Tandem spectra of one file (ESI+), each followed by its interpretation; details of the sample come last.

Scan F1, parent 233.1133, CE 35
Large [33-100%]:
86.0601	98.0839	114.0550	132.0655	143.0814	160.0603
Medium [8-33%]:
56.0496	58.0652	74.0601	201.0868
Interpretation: Precursor loses CH4O to 201.0868. Tentative composition C9H17N2O5+. Elutes at 11.5 min.

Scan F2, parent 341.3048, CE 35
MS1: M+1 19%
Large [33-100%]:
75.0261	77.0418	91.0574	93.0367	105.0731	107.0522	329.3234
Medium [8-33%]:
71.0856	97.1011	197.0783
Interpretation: Tentative composition C21H41O3+. This scan alone may not settle the call. Much of the strong signal is not assigned to this ion. Elutes at 11.5 min.

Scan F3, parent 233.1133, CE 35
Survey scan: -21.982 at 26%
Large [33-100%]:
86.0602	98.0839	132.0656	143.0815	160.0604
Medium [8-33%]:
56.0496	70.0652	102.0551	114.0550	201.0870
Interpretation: Precursor loses CH4O to 201.0870. Fragments: 160.0604 C6H10NO4+, 132.0656 C5H10NO3+. Tentative composition C9H17N2O5+. Elutes at 11.5 min.

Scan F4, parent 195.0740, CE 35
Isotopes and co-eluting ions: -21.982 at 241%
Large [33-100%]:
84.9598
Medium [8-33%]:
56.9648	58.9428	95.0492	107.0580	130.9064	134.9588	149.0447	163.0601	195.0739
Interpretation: The ion is C7H12N2NaO3+. This ion alone may not settle the call. Much of the strong signal is not assigned to this ion. Elutes at 11.5 min.

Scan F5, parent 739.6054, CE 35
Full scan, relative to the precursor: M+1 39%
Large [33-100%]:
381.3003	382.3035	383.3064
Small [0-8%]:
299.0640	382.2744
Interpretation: Tentative composition C42H84NaO8+. This scan alone may not settle the call. Elutes at 11.6 min.

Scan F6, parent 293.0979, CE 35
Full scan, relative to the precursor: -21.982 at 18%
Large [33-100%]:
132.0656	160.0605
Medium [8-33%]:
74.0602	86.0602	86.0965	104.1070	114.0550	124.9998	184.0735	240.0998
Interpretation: [M+H]+ of C10H16N2O8; best candidate, uncertain: EDTA, O=C(O)CN(CCN(CC(=O)O)CC(=O)O)CC(=O)O. Class: Carboxylic acids and derivatives. Elutes at 11.6 min.
Candidates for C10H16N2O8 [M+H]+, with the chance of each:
EDTA, O=C(O)CN(CCN(CC(=O)O)CC(=O)O)CC(=O)O 69%
other 31%

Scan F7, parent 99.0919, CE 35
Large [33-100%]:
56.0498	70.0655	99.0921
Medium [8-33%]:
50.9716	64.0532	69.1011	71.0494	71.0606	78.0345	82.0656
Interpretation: Assigned ions: 82.0656 C5H8N+, 71.0606 C3H7N2+, 70.0655 C4H8N+, 56.0498 C3H6N+. Ion C5H11N2+, likely [M+H]+ of C5H10N2; structure open. The spectrum may be mixed. Elutes at 11.6 min.

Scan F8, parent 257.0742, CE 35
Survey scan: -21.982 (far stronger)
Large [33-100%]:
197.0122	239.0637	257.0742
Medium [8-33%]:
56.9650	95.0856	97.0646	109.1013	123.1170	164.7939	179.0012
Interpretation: Precursor loses H2O to 239.0637. [M+Na]+ of C8H14N2O6; best candidate, uncertain: Ethylenediaminetriacetic acid, O=C(O)CNCCN(CC(=O)O)CC(=O)O. This ion alone may not settle the call. Elutes at 11.6 min.

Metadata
Instrument: Thermo Orbitrap ID-X tribrid
Run type: pooled QC
This injection: material: Blood (plasma); chromatography: Reversed phase; Thermo Accucore C18 (100 2.1mm, 2.6um)
Data set: Metabolomics of COVID patients
